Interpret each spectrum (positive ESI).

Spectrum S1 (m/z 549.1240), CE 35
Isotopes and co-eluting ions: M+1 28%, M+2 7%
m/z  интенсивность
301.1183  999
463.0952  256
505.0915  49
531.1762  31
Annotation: Best ion formula, uncertain: C25H25O14+. A better scan would help confirm this. Much of the strong signal is not assigned to this ion. RT = 3068 s

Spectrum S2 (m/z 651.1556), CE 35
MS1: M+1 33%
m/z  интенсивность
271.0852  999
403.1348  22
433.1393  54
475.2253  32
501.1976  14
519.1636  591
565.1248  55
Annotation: Ion formula C29H31O17+; adduct and structure open. A better scan would help confirm this. Much of the strong signal is not assigned to this ion. RT = 3068 s

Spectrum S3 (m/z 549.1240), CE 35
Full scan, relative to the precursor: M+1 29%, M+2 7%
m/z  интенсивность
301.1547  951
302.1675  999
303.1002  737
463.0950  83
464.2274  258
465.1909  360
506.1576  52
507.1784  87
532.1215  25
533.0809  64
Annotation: Best ion formula, uncertain: C25H25O14+. A better scan would help confirm this. RT = 3072 s

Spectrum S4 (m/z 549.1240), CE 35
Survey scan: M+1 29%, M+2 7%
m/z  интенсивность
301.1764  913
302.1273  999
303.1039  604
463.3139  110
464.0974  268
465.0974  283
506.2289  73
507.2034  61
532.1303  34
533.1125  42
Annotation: Best ion formula, uncertain: C25H25O14+. A better scan would help confirm this. RT = 3076 s

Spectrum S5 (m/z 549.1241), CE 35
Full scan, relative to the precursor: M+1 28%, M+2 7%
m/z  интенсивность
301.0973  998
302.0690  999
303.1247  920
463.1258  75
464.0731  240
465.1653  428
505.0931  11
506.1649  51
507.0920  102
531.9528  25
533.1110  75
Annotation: Best ion formula, uncertain: C25H25O14+. A better scan would help confirm this. RT = 3079 s

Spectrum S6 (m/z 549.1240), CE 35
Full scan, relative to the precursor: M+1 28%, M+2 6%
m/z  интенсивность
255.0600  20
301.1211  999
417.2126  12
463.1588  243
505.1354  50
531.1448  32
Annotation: Best ion formula, uncertain: C25H25O14+. A better scan would help confirm this. (p = 0.86). RT = 3093 s.
Candidates, with the chance of each: 15% Peonidin 3-(6''-malonyl-glucoside), COc1cc(-c2[o+]c3cc(O)cc(O)c3cc2OC2OC(COC(=O)CC(=O)O)C(O)C(O)C2O)ccc1O as [M]+; 6% Chrysoeriol 7-O-(6''-malonyl-glucoside), COc1cc(-c2cc(=O)c3c(O)cc(OC4OC(COC(=O)CC(=O)O)C(O)C(O)C4O)cc3o2)ccc1O as [M+H]+; 5% COc1c(OC2OC(COC(=O)CC(=O)O)C(O)C(O)C2O)cc2oc(-c3ccc(O)cc3)cc(=O)c2c1O as [M+H]+; 5% Luteolin 4'-methyl ether 7-(6''-malonylglucoside), COc1ccc(-c2cc(=O)c3c(O)cc(OC4OC(COC(=O)CC(=O)O)C(O)C(O)C4O)cc3o2)cc1O as [M+H]+; 69% none of these
Annotated peaks: 301.1211 C21H17O2+; 505.1354 C24H25O12+ (CO2 lost)

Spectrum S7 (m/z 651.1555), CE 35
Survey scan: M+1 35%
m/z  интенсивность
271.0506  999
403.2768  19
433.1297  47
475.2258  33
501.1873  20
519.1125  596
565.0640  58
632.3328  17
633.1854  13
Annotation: Ion formula C29H31O17+; adduct and structure open. A better scan would help confirm this. Much of the strong signal is not assigned to this ion. RT = 3093 s

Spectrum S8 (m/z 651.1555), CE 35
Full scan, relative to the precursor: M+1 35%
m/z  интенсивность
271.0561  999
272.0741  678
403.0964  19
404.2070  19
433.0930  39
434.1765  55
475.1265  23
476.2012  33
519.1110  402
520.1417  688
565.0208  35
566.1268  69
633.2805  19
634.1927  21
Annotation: Ion formula C29H31O17+; adduct and structure open. A better scan would help confirm this. RT = 3094 s

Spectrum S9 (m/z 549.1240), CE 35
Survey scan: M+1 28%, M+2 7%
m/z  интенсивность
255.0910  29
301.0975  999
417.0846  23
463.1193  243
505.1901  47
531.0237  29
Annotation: Best ion formula, uncertain: C25H25O14+. A better scan would help confirm this. Much of the strong signal is not assigned to this ion. RT = 3098 s

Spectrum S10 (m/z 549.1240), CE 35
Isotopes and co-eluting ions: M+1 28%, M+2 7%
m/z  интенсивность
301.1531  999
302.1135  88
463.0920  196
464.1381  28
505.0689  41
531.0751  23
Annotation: Best ion formula, uncertain: C25H25O14+. A better scan would help confirm this. Much of the strong signal is not assigned to this ion. RT = 3098 s

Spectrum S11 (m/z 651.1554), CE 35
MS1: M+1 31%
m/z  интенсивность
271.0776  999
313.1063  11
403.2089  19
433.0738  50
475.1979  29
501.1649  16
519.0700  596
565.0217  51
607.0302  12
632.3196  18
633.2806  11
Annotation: Ion formula C29H31O17+; adduct and structure open. A better scan would help confirm this. RT = 3098 s

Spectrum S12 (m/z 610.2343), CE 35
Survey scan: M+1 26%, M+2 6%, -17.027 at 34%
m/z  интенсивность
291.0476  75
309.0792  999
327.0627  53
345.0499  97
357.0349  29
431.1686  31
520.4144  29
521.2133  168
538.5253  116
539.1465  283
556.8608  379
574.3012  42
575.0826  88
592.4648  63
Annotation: Best ion formula, uncertain: C25H40NO16+. Class: Organooxygen compounds. (p = 0.76). RT = 3098 s.
Annotated peaks: 309.0792 C21H11NO2+•; 539.1465 C20H29NO16+•

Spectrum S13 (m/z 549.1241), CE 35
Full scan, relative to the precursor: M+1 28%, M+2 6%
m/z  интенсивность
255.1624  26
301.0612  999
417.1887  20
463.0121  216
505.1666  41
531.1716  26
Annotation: Best ion formula, uncertain: C25H25O14+. A better scan would help confirm this. Much of the strong signal is not assigned to this ion. RT = 3102 s

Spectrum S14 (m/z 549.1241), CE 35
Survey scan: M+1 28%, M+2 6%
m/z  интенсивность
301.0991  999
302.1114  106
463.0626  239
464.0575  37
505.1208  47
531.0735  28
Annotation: Best ion formula, uncertain: C25H25O14+. A better scan would help confirm this. RT = 3103 s

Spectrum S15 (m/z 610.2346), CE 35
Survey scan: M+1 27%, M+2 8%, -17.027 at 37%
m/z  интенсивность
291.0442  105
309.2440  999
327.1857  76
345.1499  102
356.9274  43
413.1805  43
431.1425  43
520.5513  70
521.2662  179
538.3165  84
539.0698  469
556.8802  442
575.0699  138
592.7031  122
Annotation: Best ion formula, uncertain: C25H40NO16+. A better scan would help confirm this. Much of the strong signal is not assigned to this ion. RT = 3108 s

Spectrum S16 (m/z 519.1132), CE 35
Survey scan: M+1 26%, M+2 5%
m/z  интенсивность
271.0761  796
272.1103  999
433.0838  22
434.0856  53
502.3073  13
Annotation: Best ion formula, uncertain: C24H23O13+. A better scan would help confirm this. RT = 3109 s

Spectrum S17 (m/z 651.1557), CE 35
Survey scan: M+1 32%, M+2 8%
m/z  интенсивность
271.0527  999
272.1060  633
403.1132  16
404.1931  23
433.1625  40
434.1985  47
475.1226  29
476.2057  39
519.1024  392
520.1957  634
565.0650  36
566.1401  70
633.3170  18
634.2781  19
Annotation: Ion formula C29H31O17+; adduct and structure open. A better scan would help confirm this. RT = 3122 s

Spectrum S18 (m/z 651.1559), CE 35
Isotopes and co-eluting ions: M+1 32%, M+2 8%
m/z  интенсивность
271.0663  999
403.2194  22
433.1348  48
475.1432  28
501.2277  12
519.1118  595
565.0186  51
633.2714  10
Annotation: Ion formula C29H31O17+; adduct and structure open. A better scan would help confirm this. (p = 0.98). RT = 3130 s.
Annotated peaks: 271.0663 C8H15O10+; 433.1348 C18H25O12+; 519.1118 C24H23O13+

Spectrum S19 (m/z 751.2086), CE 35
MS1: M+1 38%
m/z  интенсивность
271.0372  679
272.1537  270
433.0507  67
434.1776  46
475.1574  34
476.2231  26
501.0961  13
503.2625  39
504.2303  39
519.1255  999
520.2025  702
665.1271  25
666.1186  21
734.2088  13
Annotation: Ranked ion formulas (unconfirmed): C26H45N2O19P2+ (score 0.12, explains 100%). RT = 3139 s

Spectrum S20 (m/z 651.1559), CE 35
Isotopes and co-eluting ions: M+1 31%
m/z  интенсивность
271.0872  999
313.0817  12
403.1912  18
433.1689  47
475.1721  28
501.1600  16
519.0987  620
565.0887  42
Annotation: Ion formula C29H31O17+; adduct and structure open. A better scan would help confirm this. Much of the strong signal is not assigned to this ion. RT = 3140 s

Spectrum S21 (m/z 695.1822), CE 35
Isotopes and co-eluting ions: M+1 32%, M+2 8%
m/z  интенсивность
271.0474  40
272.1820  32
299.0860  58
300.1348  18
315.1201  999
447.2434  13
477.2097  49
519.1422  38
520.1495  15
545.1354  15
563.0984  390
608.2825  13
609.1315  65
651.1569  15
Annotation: Ranked ion formulas (unconfirmed): C23H41N2O18P2+ (score 0.26, explains 97%). RT = 3149 s

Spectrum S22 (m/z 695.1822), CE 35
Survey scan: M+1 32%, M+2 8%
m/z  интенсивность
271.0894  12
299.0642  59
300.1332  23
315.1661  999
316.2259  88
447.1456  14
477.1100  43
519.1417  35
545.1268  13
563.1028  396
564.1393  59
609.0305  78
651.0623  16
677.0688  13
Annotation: Ranked ion formulas (unconfirmed): C32H31N4O14+ (score 0.09, explains 87%). RT = 3149 s

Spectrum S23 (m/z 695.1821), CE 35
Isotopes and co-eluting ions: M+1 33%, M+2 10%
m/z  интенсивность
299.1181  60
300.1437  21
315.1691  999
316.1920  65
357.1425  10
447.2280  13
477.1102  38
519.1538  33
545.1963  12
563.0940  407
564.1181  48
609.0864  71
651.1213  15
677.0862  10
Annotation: Ranked ion formulas (unconfirmed): C32H31N4O14+ (score 0.08, explains 94%). RT = 3154 s

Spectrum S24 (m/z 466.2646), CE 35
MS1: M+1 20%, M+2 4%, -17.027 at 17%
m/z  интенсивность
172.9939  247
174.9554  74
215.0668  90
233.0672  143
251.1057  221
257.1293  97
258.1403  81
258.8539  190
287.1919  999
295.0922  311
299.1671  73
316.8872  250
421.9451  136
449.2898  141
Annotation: Best ion formula, uncertain: C21H40NO10+. RT = 3162 s

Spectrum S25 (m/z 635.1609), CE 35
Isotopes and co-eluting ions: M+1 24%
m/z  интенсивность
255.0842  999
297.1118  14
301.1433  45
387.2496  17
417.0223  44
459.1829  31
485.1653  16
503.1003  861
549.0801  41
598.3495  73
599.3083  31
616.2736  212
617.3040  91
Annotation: Best ion formula, uncertain: C27H32NaO16+. A better scan would help confirm this. (p = 0.75). RT = 3216 s.
Annotated peaks: 255.0842 C10H16NaO6+; 301.1433 C18H21O4+; 503.1003 C18H24NaO15+

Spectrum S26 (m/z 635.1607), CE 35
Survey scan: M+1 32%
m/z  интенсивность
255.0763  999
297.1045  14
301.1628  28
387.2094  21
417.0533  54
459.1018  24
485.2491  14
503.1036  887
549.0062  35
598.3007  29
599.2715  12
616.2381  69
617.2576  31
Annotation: Best ion formula, uncertain: C27H32NaO16+. A better scan would help confirm this. RT = 3219 s

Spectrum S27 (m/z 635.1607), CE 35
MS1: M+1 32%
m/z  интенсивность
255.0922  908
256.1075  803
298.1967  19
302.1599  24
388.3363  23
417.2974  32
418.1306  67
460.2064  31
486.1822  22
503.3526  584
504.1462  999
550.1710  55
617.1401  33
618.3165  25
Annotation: Best ion formula, uncertain: C27H32NaO16+. A better scan would help confirm this. RT = 3220 s

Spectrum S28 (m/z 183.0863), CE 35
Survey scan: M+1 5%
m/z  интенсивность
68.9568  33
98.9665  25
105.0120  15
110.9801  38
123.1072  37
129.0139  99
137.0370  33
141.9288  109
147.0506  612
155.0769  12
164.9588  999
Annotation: Best ion formula, uncertain: C6H15O6+. Much of the strong signal is not assigned to this ion. RT = 3220 s

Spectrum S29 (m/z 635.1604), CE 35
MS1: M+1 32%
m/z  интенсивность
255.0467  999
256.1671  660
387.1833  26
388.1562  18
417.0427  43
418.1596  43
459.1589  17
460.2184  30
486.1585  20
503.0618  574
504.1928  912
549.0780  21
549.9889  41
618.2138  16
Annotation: Best ion formula, uncertain: C27H32NaO16+. A better scan would help confirm this. (p = 0.76). RT = 3225 s.
Annotated peaks: 255.0467 C9H12NaO7+; 417.0427 C17H14NaO11+

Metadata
Listed for the study as a whole: Petroselinum crispum, blank sample
Instrument: LTQ-FT (Thermo Fisher Scientific)
Sample: treatment: greenhouse grown, 34S labeled; cultivar: Paramount; tissue: shoot
Study: LC-MS analysis of parsley
Accession: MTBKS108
